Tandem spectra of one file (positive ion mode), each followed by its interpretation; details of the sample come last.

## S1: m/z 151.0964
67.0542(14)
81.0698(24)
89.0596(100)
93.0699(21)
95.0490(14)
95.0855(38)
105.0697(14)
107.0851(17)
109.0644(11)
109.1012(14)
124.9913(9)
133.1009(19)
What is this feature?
Likely Triethylene glycol, OCCOCCOCCO (C6H14O4, [M+H]+).

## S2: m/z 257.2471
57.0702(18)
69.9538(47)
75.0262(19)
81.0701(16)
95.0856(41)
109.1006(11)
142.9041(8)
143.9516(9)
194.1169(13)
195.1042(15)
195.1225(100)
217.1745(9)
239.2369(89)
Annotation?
Tentative composition C16H33O2+. Some main peaks are unassigned, so the spectrum may be mixed.

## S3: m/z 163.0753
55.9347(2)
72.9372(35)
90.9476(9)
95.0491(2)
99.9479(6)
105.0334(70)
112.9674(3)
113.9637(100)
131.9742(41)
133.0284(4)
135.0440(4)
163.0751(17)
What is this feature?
Ion formula C10H11O2+; adduct and structure open. Some main peaks are unassigned, so the spectrum may be mixed.

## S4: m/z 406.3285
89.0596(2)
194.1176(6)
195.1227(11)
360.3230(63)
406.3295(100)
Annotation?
Mass differences fit CH2O2 to 360.3230. Ranked ion formulas (unconfirmed): C20H44N3O5+ 0.21.

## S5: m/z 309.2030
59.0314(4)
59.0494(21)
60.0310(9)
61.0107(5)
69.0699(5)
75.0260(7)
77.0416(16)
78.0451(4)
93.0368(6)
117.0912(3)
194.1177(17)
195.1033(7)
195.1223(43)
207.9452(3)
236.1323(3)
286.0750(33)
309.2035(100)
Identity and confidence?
Tentative composition C16H30NaO4+. This spectrum alone may not be enough to confirm it.

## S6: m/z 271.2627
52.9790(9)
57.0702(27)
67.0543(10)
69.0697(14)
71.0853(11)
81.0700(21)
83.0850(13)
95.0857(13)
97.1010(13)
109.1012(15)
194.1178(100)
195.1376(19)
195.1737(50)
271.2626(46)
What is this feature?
Likely formula C17H34O2 ([M+H]+, ion C17H35O2+).

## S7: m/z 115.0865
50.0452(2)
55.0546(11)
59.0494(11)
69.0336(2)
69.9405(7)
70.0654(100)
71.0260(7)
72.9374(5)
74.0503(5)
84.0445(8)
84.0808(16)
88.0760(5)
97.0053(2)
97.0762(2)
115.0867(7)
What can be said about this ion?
Likely formula C5H10N2O ([M+H]+, ion C5H11N2O+). Likely class: Carboxylic acids and derivatives.
Assigned peaks: 115.0867: precursor; 88.0760: C4H10NO+; 84.0445: C4H6NO+; 70.0654: C4H8N+; 59.0494: C3H7O+; 55.0546: C4H7+
Chance of each structure: 3-aminopiperidin-2-one, NC1CCCNC1=O as [M+H]+, p=0.06; Ornithine, NCCCC(N)C(=O)O as [M+H-H2O]+, p=0.05; none of these, p=0.89

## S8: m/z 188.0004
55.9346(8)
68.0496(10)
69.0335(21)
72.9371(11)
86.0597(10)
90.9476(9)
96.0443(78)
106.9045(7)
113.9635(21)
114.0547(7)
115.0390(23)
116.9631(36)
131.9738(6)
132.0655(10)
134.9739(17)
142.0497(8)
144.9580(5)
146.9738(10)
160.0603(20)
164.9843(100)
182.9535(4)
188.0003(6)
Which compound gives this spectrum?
Reads as inorganic or metal-containing ion.

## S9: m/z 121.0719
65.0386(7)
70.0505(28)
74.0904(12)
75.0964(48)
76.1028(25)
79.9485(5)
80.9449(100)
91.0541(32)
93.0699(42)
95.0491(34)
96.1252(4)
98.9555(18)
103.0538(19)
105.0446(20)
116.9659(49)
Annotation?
Not annotated.

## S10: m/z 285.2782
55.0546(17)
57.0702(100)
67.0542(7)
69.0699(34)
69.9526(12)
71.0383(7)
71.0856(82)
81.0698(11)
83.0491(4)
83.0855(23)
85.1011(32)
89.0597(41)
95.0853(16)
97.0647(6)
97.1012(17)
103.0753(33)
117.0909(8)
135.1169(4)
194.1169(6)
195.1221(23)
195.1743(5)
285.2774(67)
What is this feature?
Tentatively stearic acid, CCCCCCCCCCCCCCCCCC(=O)O or a related isomer (C18H36O2, [M+H]+). Likely class: Fatty Acyls.
Assigned peaks: 285.2774: precursor; 117.0909: C6H13O2+; 103.0753: C5H11O2+; 97.1012: C7H13+; 97.0647: C6H9O+; 95.0853: C7H11+; 85.1011: C6H13+; 83.0855: C6H11+; 83.0491: C5H7O+; 81.0698: C6H9+; 71.0856: C5H11+; 69.0699: C5H9+; 67.0542: C5H7+; 57.0702: C4H9+; 55.0546: C4H7+
Chance of each structure for C18H36O2 [M+H]+: stearic acid, CCCCCCCCCCCCCCCCCC(=O)O, p=0.51; ethyl hexadecanoate, CCCCCCCCCCCCCCCC(=O)OCC, p=0.06; none of these, p=0.43

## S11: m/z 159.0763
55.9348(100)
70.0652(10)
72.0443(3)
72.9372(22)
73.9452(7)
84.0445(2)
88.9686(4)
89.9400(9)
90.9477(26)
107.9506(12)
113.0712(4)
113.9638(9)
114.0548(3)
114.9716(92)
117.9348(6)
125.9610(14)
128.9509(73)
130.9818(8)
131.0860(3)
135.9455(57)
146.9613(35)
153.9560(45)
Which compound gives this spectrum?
Reads as inorganic or metal-containing ion.

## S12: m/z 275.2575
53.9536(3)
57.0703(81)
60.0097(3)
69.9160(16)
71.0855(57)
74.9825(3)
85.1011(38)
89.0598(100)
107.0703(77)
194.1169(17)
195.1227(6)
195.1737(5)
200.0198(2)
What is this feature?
Likely 2-(2-dodecoxyethoxy)ethanol, CCCCCCCCCCCCOCCOCCO or a close isomer (C16H34O3, [M+H]+). Likely class: Organooxygen compounds.
Assigned peaks: 195.1737: C13H23O+; 107.0703: C4H11O3+; 85.1011: C6H13+; 71.0855: C5H11+; 57.0703: C4H9+
Chance of each structure for C16H34O3 [M+H]+: 2-(2-dodecoxyethoxy)ethanol, CCCCCCCCCCCCOCCOCCO, p=0.76; none of these, p=0.24

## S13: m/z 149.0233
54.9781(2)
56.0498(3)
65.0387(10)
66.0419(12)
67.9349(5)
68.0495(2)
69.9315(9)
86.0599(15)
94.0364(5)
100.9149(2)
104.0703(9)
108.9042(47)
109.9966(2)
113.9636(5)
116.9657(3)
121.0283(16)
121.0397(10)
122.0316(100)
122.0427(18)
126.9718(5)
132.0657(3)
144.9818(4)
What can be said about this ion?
Tentative composition C8H5O3+. Some main peaks are unassigned, so the spectrum may be mixed.

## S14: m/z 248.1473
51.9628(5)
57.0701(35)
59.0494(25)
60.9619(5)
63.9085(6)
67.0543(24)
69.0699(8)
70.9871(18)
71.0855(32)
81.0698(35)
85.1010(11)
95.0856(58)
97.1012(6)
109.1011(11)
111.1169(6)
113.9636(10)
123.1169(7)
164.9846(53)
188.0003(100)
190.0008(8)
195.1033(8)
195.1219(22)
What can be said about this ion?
Low-mass fragments fit 123.1169 C9H15+, 111.1169 C8H15+, 109.1011 C8H13+, 97.1012 C7H13+, 95.0856 C7H11+, 85.1010 C6H13+, 81.0698 C6H9+, 71.0855 C5H11+, 69.0699 C5H9+, 67.0543 C5H7+, 57.0701 C4H9+.

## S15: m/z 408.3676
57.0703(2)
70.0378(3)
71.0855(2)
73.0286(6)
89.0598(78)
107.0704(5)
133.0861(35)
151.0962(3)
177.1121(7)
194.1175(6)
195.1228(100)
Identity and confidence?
Tentatively 2-[2-[2-(2-tetradecoxyethoxy)ethoxy]ethoxy]ethanol, CCCCCCCCCCCCCCOCCOCCOCCOCCO or a related isomer (C22H46O5, [M+NH4]+). Likely class: Organooxygen compounds.
Assigned peaks: 195.1228: C8H19O5+; 107.0704: C4H11O3+; 73.0286: C3H5O2+
Chance of each structure for C22H46O5 [M+NH4]+: 2-[2-[2-(2-tetradecoxyethoxy)ethoxy]ethoxy]ethanol, CCCCCCCCCCCCCCOCCOCCOCCOCCO, p=0.64; none of these, p=0.36

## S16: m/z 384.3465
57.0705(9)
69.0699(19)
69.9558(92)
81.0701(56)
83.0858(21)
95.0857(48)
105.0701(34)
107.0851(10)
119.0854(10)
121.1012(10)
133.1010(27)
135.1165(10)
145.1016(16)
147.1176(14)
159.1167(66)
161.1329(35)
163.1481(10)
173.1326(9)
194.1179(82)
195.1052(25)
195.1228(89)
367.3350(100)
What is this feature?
Low-mass fragments fit 173.1326 C13H17+, 163.1481 C12H19+, 161.1329 C12H17+, 159.1167 C12H15+, 145.1016 C11H13+, 135.1165 C10H15+, 133.1010 C10H13+, 121.1012 C9H13+, 119.0854 C9H11+, 107.0851 C8H11+, 105.0701 C8H9+, 95.0857 C7H11+, 83.0858 C6H11+, 81.0701 C6H9+, 69.0699 C5H9+, 57.0705 C4H9+.

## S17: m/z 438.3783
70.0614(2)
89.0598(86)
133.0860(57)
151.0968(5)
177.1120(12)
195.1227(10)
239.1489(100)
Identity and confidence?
Likely formula C23H48O6 ([M+NH4]+, ion C23H52NO6+). Likely class: Organooxygen compounds.
Assigned peaks: 239.1489: C10H23O6+; 195.1227: C8H19O5+; 151.0968: C6H15O4+
Chance of each structure for C23H48O6 [M+NH4]+: 2-[2-[2-[2-(2-tridecoxyethoxy)ethoxy]ethoxy]ethoxy]ethanol, CCCCCCCCCCCCCOCCOCCOCCOCCOCCO, p=0.20; CCCCCCCCCCCC(C)OCCOCCOCCOCCOCCO (in silico), p=0.11; none of these, p=0.69

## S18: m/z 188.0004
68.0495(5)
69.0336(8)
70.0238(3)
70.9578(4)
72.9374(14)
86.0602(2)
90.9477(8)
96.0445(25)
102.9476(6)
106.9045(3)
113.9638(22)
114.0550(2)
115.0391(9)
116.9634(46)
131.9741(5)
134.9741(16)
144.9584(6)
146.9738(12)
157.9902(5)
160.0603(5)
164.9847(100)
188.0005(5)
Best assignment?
Reads as inorganic or metal-containing ion.

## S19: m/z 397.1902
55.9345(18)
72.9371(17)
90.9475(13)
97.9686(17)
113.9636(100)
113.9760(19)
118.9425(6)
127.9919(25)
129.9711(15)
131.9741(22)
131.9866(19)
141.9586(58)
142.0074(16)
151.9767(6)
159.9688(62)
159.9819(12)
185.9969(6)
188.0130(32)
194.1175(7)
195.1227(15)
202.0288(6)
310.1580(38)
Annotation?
Reads as iron adduct ion (FeC17H33N4O3+).

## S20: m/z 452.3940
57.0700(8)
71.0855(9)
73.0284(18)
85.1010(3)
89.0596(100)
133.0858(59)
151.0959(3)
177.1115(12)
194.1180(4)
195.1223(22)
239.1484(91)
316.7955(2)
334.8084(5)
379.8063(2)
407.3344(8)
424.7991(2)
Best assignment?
Likely CCCCCCCCCCCCCCOCCOCCOCCOCCOCCO or a close isomer (C24H50O6, [M+NH4]+). Likely class: Organooxygen compounds.
Assigned peaks: 239.1484: C10H23O6+; 195.1223: C8H19O5+; 73.0284: C3H5O2+; 71.0855: C5H11+; 57.0700: C4H9+
Chance of each structure for C24H50O6 [M+NH4]+: CCCCCCCCCCCCCCOCCOCCOCCOCCOCCO, p=0.73; none of these, p=0.27

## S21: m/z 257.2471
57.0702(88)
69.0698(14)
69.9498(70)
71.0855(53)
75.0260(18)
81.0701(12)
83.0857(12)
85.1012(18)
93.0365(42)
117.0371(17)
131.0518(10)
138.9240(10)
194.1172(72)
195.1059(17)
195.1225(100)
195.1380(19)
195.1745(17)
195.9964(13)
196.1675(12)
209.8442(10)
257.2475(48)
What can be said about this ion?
Likely formula C16H32O2 ([M+H]+, ion C16H33O2+).

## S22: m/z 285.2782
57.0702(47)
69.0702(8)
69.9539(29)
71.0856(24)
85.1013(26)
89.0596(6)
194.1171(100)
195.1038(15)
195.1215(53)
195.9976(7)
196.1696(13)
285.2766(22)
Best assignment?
Likely formula C18H36O2 ([M+H]+, ion C18H37O2+). Some main peaks are unassigned, so the spectrum may be mixed.
